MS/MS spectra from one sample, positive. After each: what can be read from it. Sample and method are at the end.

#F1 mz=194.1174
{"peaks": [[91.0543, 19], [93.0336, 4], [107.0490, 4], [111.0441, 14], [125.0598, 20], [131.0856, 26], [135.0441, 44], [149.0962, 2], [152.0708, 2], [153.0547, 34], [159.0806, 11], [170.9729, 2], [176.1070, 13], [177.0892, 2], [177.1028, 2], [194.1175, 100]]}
Ion C11H16NO2+, likely [M+H]+ of C11H15NO2; structure open. tR 128 s.

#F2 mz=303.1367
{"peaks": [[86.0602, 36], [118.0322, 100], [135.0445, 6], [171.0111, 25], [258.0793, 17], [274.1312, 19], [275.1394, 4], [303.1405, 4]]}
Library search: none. Ranked ion formulas (unconfirmed): C13H23N2O4S+ (score 0.13, explains 72%). Precursor loses C2H7N to 258.0793. Low-mass fragments fit 86.0602 C4H8NO+. tR 128 s.

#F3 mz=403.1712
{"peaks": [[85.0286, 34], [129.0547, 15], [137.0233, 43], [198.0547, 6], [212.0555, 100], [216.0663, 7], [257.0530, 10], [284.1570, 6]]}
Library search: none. Ranked ion formulas (unconfirmed): C17H27N2O9+ (score 0.30, explains 91%). Low-mass fragments fit 85.0286 C4H5O2+. tR 129 s.

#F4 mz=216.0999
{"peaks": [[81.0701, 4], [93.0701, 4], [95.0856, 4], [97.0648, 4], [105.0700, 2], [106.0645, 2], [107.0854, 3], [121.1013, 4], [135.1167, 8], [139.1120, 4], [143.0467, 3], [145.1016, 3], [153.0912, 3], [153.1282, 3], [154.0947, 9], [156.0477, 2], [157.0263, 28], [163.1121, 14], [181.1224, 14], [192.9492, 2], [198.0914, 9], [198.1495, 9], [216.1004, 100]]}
Ion C11H15NNaO2+, likely [M+Na]+ of C11H15NO2; structure open. tR 130 s.
Possible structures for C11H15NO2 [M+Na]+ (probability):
benzyl N-propylcarbamate, CCCNC(=O)OCc1ccccc1 14%
4-[(propan-2-ylamino)methyl]benzoic acid, CC(C)NCc1ccc(C(=O)O)cc1 4%
not listed 82%

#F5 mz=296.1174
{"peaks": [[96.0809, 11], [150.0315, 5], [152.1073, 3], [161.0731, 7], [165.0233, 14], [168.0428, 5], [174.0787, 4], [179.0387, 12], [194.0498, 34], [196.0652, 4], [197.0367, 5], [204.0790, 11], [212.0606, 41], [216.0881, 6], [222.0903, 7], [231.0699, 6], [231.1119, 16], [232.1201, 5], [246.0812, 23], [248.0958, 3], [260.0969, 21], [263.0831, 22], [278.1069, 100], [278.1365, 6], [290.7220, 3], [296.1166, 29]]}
Best ion formula, uncertain: C12H18N5O2S+. tR 130 s.

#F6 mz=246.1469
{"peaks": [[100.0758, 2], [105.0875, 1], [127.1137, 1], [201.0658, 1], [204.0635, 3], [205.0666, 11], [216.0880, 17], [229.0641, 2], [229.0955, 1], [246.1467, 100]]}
Composition C13H21NNaO2+; not identified further. This ion alone may not settle the call. tR 132 s.

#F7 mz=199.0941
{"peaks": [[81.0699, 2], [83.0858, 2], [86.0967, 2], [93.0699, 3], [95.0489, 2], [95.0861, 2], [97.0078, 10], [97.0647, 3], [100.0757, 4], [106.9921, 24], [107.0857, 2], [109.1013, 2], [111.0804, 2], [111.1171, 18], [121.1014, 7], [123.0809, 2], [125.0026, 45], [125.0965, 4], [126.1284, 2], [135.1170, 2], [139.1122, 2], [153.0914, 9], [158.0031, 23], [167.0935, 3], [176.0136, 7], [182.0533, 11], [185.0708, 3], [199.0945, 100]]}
Best ion formula, uncertain: C8H16NaO4+. tR 132 s.

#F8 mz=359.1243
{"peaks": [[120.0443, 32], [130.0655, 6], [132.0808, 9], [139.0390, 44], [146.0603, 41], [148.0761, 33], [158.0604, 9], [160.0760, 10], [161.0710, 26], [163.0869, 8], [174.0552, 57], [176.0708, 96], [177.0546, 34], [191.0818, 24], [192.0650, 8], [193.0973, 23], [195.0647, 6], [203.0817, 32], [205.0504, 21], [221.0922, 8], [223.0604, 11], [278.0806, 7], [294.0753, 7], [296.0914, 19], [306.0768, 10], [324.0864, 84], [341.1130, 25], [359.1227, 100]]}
Ion C18H19N2O6+, likely [M+H]+ of C18H18N2O6; structure open. tR 139 s.

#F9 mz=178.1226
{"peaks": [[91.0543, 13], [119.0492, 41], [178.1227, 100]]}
Composition C11H16NO+; not identified further. tR 141 s.
Possible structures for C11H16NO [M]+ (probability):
trimethyl(phenacyl)azanium, C[N+](C)(C)CC(=O)c1ccccc1 28%
(2-formylphenyl)methyl-trimethylazanium, C[N+](C)(C)Cc1ccccc1C=O 18%
[(E)-2-(4-hydroxyphenyl)ethenyl]-trimethylazanium, C[N+](C)(C)C=Cc1ccc(O)cc1 13%
trimethyl-(4-methylbenzoyl)azanium, Cc1ccc(C(=O)[N+](C)(C)C)cc1 5%
not listed 36%

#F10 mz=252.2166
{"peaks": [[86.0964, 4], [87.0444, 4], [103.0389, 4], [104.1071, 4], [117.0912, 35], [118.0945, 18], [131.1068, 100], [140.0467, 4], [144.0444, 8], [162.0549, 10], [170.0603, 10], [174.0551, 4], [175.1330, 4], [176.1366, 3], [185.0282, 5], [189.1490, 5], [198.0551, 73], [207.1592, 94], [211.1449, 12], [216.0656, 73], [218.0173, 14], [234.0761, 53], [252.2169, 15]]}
Composition C12H30NO4+; not identified further. A better scan would help confirm this. tR 143 s.

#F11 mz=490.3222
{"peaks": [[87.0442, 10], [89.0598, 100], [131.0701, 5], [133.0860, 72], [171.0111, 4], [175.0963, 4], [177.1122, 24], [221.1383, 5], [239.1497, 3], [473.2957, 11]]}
[M+NH4]+ of C21H44O11, probably COCCOCCOCCOCCOCCOCCOCCOCCOCCOCCO. Class: Organooxygen compounds. tR 145 s.
Possible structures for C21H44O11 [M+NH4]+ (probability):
COCCOCCOCCOCCOCCOCCOCCOCCOCCOCCO 71%
not listed 29%

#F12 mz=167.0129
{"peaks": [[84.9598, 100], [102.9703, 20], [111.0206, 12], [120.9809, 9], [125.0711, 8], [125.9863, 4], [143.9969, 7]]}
Likely calcium adduct ion: CaC5H7N2O2+. tR 145 s.

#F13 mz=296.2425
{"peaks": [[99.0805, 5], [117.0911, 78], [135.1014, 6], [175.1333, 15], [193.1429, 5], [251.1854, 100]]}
Tentatively CCOCC(C)OCC(C)OCC(C)OCC(C)O (C14H30O5, [M+NH4]+). Class: Organooxygen compounds. tR 148 s.
Possible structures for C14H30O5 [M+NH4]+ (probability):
CCOCC(C)OCC(C)OCC(C)OCC(C)O 62%
2-[2-[2-(2-ethoxypropoxy)propoxy]propoxy]propan-1-ol, CCOC(C)COC(C)COC(C)COC(C)CO 6%
not listed 32%

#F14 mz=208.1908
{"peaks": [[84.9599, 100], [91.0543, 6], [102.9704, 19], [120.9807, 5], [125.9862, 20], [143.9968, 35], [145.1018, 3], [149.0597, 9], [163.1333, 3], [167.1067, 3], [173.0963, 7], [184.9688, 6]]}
Best ion formula, uncertain: C10H26NO3+. This spectrum alone may not be enough to confirm it. Much of the strong signal is not assigned to this ion. tR 150 s.

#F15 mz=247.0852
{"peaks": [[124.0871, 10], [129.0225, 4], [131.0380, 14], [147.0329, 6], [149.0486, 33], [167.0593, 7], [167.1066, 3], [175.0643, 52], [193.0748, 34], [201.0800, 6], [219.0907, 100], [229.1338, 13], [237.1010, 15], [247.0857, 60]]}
Likely calcium adduct ion: CaC9H19O5+. tR 151 s.

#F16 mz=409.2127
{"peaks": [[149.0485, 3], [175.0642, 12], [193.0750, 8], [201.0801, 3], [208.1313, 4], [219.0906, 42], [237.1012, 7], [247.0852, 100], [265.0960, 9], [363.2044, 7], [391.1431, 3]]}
Reads as metal adduct ion. tR 151 s.

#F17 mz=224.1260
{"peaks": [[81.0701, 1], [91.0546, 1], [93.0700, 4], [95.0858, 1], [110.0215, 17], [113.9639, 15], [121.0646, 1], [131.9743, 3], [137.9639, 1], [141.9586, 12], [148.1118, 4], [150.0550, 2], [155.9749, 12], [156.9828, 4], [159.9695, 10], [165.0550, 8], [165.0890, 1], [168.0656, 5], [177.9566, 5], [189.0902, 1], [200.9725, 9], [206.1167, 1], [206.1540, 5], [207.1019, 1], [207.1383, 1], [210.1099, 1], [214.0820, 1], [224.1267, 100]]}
Ion C10H19NNaO3+, likely [M+Na]+ of C10H19NO3; structure open. tR 157 s.

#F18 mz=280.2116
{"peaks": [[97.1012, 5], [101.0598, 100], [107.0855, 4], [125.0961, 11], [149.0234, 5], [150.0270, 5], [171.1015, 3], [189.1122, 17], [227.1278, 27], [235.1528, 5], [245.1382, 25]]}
Best ion formula, uncertain: C13H30NO5+. tR 158 s.

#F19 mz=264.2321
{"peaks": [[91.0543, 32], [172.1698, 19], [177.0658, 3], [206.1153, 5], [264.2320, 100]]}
Ion C17H30NO+, likely [M]+ of C17H30NO; structure open. Class: Benzene and substituted derivatives. tR 159 s.
Possible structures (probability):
C[N+](C)(CCCCCCCCO)Cc1ccccc1 as [M]+ (in silico) 15%
10-(benzylamino)decan-1-ol, OCCCCCCCCCCNCc1ccccc1 as [M+H]+ 5%
not listed 80%

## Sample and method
Species: Amycolatopsis
MS platform: Q-Exactive
Study design: Non-targeted MS/MS profiling of extracts from Amycolatopsis cell cultures, with blank runs included.
Preparation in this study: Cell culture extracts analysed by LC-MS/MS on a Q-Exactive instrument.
Material: cell culture extract
Method: Q-Exactive LC-MS/MS
Dataset: Amycolatopsis Extracts
Tags: Amycolatopsis, LC-MS/MS, extracts
MassIVE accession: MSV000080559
